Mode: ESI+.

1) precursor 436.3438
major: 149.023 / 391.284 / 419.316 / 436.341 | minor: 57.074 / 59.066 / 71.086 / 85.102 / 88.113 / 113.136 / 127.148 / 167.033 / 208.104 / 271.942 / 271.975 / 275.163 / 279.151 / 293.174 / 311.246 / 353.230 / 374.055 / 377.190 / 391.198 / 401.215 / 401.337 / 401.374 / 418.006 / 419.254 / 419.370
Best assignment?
[M+NH4]+ of C26H42O4; probably Diisononyl phthalate, CC(C)CCCCCCOC(=O)c1ccccc1C(=O)OCCCCCCC(C)C or a near isomer. Likely class: Benzene and substituted derivatives. Estimated probability 0.80. Eluted at 5.0 min.
Candidates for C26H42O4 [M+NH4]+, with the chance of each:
Diisononyl phthalate, CC(C)CCCCCCOC(=O)c1ccccc1C(=O)OCCCCCCC(C)C 38%
Bis(3,5,5-trimethylhexyl) phthalate, CC(CCOC(=O)c1ccccc1C(=O)OCCC(C)CC(C)(C)C)CC(C)(C)C 6%
Dinonyl phthalate, CCCCCCCCCOC(=O)c1ccccc1C(=O)OCCCCCCCCC 3%
not listed 53%
Fragment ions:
436.341 precursor
419.316 C26H43O4+
391.284 C24H39O4+
293.174 C17H25O4+
167.033 C8H7O4+
149.023 C8H5O3+
127.148 C9H19+
85.102 C6H13+
71.086 C5H11+

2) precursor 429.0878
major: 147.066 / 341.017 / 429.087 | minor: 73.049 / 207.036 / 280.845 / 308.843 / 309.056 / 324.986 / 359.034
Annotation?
Reads as siloxane background ion. Estimated probability 0.95. Eluted at 4.7 min.

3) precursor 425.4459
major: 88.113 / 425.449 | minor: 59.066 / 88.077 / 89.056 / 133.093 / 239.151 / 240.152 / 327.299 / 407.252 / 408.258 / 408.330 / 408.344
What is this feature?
Small ions: 88.113 C5H14N+. Candidate ion formulas, none certain: C27H57N2O+ 0.27. Eluted at 4.5 min.

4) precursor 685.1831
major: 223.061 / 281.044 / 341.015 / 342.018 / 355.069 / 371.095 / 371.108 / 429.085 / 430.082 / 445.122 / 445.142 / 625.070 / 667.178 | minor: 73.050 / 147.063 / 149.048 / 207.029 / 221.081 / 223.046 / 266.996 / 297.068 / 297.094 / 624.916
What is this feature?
Reads as siloxane background ion. Estimated probability 0.95. Eluted at 4.7 min.

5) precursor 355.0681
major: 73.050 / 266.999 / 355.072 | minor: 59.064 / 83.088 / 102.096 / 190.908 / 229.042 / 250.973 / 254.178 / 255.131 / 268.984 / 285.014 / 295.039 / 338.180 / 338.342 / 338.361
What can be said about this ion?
Reads as siloxane background ion. Estimated probability 0.95. Eluted at 4.7 min.

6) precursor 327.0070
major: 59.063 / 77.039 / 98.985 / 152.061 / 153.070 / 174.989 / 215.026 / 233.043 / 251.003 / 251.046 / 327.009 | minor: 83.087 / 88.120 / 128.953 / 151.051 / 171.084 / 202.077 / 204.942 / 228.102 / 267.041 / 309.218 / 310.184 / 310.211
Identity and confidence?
Ion formula probably C9H19Cl3O4P+. The call may need more than this one scan. Eluted at 4.5 min.

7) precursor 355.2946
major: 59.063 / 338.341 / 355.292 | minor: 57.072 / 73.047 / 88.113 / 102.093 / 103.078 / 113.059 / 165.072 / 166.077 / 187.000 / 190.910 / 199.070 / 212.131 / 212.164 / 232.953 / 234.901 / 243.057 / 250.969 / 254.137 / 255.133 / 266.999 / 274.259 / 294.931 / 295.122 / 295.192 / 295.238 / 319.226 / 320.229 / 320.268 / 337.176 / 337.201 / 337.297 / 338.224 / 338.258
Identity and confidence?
Ion formula probably C20H39N2O3+. Another ion of the same compound would help confirm this. Eluted at 5.0 min.

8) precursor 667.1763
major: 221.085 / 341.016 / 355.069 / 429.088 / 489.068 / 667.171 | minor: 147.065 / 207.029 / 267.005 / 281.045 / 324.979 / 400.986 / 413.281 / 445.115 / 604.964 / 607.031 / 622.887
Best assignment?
Reads as siloxane background ion. Estimated probability 0.95. Eluted at 4.7 min.

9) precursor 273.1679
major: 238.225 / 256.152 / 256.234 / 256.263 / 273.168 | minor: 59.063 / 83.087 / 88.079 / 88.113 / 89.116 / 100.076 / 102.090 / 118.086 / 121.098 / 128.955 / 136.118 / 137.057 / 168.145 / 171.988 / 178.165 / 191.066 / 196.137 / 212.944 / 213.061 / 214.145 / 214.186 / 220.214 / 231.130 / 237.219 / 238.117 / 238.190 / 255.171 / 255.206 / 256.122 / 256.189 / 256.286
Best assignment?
No confident match or formula. Eluted at 5.1 min.

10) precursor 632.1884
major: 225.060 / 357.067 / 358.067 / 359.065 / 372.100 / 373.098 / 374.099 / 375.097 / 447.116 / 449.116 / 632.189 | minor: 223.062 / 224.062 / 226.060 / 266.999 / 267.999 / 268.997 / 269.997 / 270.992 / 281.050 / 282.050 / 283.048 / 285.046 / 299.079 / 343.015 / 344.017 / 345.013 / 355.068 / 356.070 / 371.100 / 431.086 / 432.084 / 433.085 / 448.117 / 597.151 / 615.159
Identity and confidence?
Mass differences fit NH3 to 615.159, H2O + NH3 to 597.151. Eluted at 3.8 min.

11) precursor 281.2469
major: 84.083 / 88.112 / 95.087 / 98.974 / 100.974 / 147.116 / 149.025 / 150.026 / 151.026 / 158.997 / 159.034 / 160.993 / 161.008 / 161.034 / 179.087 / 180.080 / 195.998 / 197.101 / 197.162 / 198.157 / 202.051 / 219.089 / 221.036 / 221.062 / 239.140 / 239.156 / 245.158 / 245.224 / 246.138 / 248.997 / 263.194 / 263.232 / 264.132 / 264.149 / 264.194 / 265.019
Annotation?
Small ions: 95.087 C7H11+, 88.112 C5H14N+. Eluted at 5.1 min.

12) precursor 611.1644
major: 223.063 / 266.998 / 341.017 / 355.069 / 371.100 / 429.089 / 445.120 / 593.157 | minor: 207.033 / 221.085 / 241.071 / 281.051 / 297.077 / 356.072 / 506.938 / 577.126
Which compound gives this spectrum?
Reads as siloxane background ion. Estimated probability 0.95. Eluted at 3.9 min.

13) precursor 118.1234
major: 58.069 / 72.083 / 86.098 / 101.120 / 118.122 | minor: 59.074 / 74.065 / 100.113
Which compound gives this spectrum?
Ion formula probably C6H16NO+. Another ion of the same compound would help confirm this. Eluted at 4.1 min.

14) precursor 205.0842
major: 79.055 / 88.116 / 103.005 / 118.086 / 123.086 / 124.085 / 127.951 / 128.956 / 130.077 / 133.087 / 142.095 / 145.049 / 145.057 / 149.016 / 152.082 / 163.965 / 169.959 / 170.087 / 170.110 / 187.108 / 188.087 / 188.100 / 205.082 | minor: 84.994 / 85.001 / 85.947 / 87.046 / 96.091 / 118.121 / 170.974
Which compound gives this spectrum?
Small ions: 79.055 C6H7+. Eluted at 4.5 min.

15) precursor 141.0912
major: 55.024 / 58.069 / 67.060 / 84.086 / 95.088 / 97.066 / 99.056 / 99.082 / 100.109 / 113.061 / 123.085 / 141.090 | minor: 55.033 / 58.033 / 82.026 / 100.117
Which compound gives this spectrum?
Ion C8H13O2+, likely [M+H]+ of C8H12O2; structure open. Eluted at 4.3 min.

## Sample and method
Run details: run type: standard; material: standard lipid mix
Data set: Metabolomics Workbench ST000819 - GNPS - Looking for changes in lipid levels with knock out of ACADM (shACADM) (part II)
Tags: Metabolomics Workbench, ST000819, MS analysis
